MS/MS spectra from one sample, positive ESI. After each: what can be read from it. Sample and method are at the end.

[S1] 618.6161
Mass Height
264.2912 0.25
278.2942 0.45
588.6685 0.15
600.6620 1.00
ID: Reads as inorganic or metal-containing ion. Eluted at 24.8 min.

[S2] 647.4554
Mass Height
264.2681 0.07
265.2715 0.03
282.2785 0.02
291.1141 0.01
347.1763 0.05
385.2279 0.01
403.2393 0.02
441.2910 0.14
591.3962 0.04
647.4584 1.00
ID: C42H64O3P+; most likely C42H63O3P as [M+H]+. No structure assigned. Eluted at 24.9 min.
Structure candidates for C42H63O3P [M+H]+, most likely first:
Irgafos 168, CC(C)(C)c1ccc(OP(Oc2ccc(C(C)(C)C)cc2C(C)(C)C)Oc2ccc(C(C)(C)C)cc2C(C)(C)C)c(C(C)(C)C)c1 (0.30)
tris(3,5-ditert-butylphenyl) phosphite, CC(C)(C)c1cc(OP(Oc2cc(C(C)(C)C)cc(C(C)(C)C)c2)Oc2cc(C(C)(C)C)cc(C(C)(C)C)c2)cc(C(C)(C)C)c1 (0.04)
none of these (0.66)
Peak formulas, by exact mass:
m/z 647.4584 precursor
m/z 591.3962 C38H56O3P+ (C4H8 lost)
m/z 403.2393 C24H36O3P+
m/z 347.1763 C20H28O3P+
m/z 291.1141 C16H20O3P+

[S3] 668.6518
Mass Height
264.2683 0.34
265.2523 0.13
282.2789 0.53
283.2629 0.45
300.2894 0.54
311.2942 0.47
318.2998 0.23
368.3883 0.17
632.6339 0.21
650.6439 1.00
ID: Probably Cer 42:0;O3, C42H85NO4, as [M+H]+. Eluted at 24.9 min.
Peak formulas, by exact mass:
m/z 650.6439 C42H84NO3+ (H2O lost)
m/z 632.6339 C42H82NO2+ (2 H2O lost)
m/z 368.3883 C24H50NO+
m/z 318.2998 C18H40NO3+
m/z 311.2942 C20H39O2+
m/z 300.2894 C18H38NO2+
m/z 283.2629 C18H35O2+
m/z 282.2789 C18H36NO+
m/z 265.2523 C18H33O+
m/z 264.2683 C18H34N+

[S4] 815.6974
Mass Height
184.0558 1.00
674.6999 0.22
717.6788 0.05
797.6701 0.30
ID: Best ion formula, uncertain: C47H96N2O6P+. This scan alone may not settle the call. Eluted at 24.9 min.

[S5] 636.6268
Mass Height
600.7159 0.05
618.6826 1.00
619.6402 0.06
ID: Reads as inorganic or metal-containing ion. Eluted at 24.9 min.

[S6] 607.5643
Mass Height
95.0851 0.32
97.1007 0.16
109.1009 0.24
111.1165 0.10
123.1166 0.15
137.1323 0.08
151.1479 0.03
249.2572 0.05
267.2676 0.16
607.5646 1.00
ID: Ion formula C39H75O4+; adduct and structure open. Class: Glycerolipids. Eluted at 25.1 min.
Peak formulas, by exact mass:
m/z 607.5646 precursor
m/z 267.2676 C18H35O+
m/z 249.2572 C18H33+
m/z 151.1479 C11H19+
m/z 137.1323 C10H17+
m/z 123.1166 C9H15+
m/z 111.1165 C8H15+
m/z 109.1009 C8H13+
m/z 97.1007 C7H13+
m/z 95.0851 C7H11+

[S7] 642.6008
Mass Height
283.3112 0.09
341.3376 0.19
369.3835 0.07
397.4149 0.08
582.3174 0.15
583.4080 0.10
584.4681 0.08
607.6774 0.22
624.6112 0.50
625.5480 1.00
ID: Best ion formula, uncertain: C39H80NO5+. Eluted at 25.1 min.

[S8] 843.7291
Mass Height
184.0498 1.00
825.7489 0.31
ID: Probably SM 44:1;O2, C49H99N2O6P, as [M+H]+. This scan alone may not settle the call. Eluted at 25.1 min.

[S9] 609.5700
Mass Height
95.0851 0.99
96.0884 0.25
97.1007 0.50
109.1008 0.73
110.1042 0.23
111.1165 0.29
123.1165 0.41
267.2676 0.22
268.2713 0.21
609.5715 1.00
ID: Ranked ion formulas (unconfirmed): C41H73N2O+, score 0.12. By mass alone: 123.1165 C9H15+, 111.1165 C8H15+, 109.1008 C8H13+, 97.1007 C7H13+, 95.0851 C7H11+. Eluted at 25.1 min.

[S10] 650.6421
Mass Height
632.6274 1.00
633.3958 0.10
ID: Best ion formula, uncertain: C42H84NO3+. Eluted at 25.2 min.

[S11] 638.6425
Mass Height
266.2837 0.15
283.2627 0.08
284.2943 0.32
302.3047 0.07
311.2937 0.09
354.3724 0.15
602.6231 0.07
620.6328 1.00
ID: Probably Cer 41:0;O2, C41H83NO3, as [M+H]+. Eluted at 25.3 min.
Peak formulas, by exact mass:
m/z 620.6328 C41H82NO2+ (H2O lost)
m/z 602.6231 C41H80NO+ (2 H2O lost)
m/z 354.3724 C23H48NO+
m/z 311.2937 C20H39O2+
m/z 302.3047 C18H40NO2+
m/z 284.2943 C18H38NO+
m/z 283.2627 C18H35O2+
m/z 266.2837 C18H36N+

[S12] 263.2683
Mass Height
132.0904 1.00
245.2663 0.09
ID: Best ion formula, uncertain: C14H35N2O2+. This scan alone may not settle the call. Eluted at 25.4 min.

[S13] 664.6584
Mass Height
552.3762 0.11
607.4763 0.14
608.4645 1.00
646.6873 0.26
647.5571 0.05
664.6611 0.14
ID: Best ion formula, uncertain: C43H86NO3+. This scan alone may not settle the call. Much of the strong signal is not assigned to this ion. Eluted at 25.6 min.

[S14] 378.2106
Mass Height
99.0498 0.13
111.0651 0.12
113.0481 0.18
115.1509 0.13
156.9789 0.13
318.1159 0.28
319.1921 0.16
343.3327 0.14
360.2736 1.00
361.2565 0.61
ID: Best ion formula, uncertain: C17H32NO8+. This scan alone may not settle the call. Eluted at 25.7 min.

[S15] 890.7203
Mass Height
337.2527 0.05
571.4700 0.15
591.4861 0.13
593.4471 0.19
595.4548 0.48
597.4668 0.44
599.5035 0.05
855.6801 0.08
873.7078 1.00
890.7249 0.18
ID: Best ion formula, uncertain: C57H96NO6+. Much of the strong signal is not assigned to this ion. Eluted at 25.8 min.

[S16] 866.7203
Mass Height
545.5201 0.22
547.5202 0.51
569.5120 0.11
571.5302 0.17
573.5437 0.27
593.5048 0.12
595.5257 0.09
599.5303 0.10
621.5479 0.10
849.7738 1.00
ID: Best ion formula, uncertain: C55H96NO6+. Eluted at 26.2 min.

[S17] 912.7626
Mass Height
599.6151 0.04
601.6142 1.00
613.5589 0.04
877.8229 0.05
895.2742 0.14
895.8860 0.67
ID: Best ion formula, uncertain: C57H102NO7+. This scan alone may not settle the call. Eluted at 26.4 min.

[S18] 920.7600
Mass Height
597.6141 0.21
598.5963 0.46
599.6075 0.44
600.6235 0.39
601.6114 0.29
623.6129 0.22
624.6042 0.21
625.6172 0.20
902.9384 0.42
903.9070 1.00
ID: Best ion formula, uncertain: C59H100NO6+. What was isolated is the M+2 isotope of that ion. Eluted at 26.4 min.

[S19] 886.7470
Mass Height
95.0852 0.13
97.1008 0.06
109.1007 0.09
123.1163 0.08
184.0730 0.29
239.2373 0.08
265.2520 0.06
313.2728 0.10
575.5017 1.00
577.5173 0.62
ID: C55H100NO7+; most likely C55H96O7 as [M+NH4]+. No structure assigned. Eluted at 26.4 min.
Peak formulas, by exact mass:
m/z 577.5173 C37H69O4+
m/z 575.5017 C37H67O4+
m/z 313.2728 C19H37O3+
m/z 265.2520 C18H33O+
m/z 239.2373 C16H31O+
m/z 184.0730 C9H12O4+•
m/z 123.1163 C9H15+
m/z 109.1007 C8H13+
m/z 97.1008 C7H13+
m/z 95.0852 C7H11+

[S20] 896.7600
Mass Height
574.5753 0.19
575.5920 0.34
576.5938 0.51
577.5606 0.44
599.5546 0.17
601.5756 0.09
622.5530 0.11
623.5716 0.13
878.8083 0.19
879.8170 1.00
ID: Best ion formula, uncertain: C57H100NO6+. What was isolated is the M+2 isotope of that ion. Eluted at 26.8 min.

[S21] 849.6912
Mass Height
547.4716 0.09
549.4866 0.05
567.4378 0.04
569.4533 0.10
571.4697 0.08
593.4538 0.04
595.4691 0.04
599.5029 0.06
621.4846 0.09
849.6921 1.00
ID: Best ion formula, uncertain: C53H94NaO6+. Eluted at 26.9 min.
Peak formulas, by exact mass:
m/z 849.6921 precursor
m/z 621.4846 C39H66NaO4+
m/z 599.5029 C39H67O4+
m/z 593.4538 C37H62NaO4+
m/z 549.4866 C35H65O4+
m/z 547.4716 C35H63O4+

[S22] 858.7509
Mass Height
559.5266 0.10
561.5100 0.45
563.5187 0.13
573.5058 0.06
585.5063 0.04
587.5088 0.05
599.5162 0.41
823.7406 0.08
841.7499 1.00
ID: Best ion formula, uncertain: C54H100NO6+. Eluted at 27.1 min.
Peak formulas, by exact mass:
m/z 841.7499 C54H99NO5+•
m/z 585.5063 C35H69O6+
m/z 573.5058 C34H69O6+
m/z 559.5266 C34H71O5+

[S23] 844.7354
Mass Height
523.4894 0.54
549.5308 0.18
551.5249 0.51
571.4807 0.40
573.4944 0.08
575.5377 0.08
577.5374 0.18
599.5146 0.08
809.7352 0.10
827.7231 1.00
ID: Best ion formula, uncertain: C53H98NO6+. Eluted at 27.1 min.

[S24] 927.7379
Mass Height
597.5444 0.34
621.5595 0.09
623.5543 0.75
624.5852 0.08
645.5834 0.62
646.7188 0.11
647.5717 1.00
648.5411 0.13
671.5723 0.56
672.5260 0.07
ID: C59H100NaO6+; most likely C59H100O6 as [M+Na]+. No structure assigned. This scan alone may not settle the call. Eluted at 27.2 min.
Peak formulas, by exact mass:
m/z 648.5411 C42H73NaO3+•
m/z 621.5595 C43H73O2+
m/z 597.5444 C37H73O5+

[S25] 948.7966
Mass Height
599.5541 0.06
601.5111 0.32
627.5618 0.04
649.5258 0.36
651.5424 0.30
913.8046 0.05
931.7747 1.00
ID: Best ion formula, uncertain: C61H106NO6+. Eluted at 27.2 min.
Peak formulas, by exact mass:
m/z 931.7747 C61H103O6+ (NH3 lost)
m/z 651.5424 C39H73NO6+•
m/z 649.5258 C39H71NO6+•
m/z 599.5541 C44H71+

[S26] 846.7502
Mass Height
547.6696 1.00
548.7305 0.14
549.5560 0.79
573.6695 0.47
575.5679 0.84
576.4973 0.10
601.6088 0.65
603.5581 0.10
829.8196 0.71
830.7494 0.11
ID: Ion formula C53H100NO6+; adduct and structure open. This scan alone may not settle the call. Eluted at 27.2 min.

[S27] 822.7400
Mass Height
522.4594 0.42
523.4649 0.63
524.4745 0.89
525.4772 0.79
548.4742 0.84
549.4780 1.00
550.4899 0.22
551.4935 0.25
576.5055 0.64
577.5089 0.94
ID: Best ion formula, uncertain: C51H98NO6+. What was isolated is the M+2 isotope of that ion. Eluted at 27.3 min.

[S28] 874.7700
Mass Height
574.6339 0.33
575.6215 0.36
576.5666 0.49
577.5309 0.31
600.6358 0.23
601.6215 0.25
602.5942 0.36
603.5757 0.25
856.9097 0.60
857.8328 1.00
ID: Best ion formula, uncertain: C55H102NO6+. What was isolated is the M+2 isotope of that ion. Eluted at 27.3 min.

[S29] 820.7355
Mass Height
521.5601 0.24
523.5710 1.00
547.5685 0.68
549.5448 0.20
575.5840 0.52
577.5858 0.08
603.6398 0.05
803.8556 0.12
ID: Ion formula C51H98NO6+; adduct and structure open. This scan alone may not settle the call. Eluted at 27.3 min.

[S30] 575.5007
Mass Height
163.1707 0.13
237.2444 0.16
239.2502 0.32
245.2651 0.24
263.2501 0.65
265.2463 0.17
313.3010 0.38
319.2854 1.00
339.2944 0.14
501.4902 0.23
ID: Ion formula C37H67O4+; adduct and structure open. This scan alone may not settle the call. Eluted at 27.3 min.

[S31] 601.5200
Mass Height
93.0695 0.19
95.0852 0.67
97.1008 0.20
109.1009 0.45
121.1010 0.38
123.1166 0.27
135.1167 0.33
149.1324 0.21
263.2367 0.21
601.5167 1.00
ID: C39H69O4+; most likely C39H70O5 as [M+H-H2O]+. No structure assigned. Eluted at 27.4 min.
Peak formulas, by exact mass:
m/z 601.5167 precursor
m/z 263.2367 C18H31O+
m/z 149.1324 C11H17+
m/z 135.1167 C10H15+
m/z 123.1166 C9H15+
m/z 121.1010 C9H13+
m/z 109.1009 C8H13+
m/z 97.1008 C7H13+
m/z 95.0852 C7H11+
m/z 93.0695 C7H9+

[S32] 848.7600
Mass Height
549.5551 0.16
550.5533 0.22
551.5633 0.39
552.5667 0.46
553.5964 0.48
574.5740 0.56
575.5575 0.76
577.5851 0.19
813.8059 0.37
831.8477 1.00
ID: Best ion formula, uncertain: C53H100NO6+. What was isolated is the M+2 isotope of that ion. Eluted at 27.4 min.

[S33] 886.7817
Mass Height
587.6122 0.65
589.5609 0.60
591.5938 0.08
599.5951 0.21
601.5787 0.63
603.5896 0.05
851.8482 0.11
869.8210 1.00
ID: Best ion formula, uncertain: C56H104NO6+. Eluted at 27.5 min.

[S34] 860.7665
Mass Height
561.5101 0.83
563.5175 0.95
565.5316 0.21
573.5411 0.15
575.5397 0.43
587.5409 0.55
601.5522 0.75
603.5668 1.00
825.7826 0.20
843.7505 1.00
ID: Best ion formula, uncertain: C54H102NO6+. Class: Glycerolipids. Eluted at 27.6 min.
Peak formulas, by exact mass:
m/z 603.5668 C40H75O3+
m/z 601.5522 C40H73O3+
m/z 587.5409 C39H71O3+
m/z 575.5397 C38H71O3+
m/z 573.5411 C35H73O5+

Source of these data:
Source: Homo sapiens
MS platform: LTQ Velos ETD
Preparation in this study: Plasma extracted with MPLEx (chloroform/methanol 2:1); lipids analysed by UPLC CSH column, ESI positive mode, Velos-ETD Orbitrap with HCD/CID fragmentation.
Sample: method: LC-MS/MS lipidomics, positive mode; material: blood plasma
Data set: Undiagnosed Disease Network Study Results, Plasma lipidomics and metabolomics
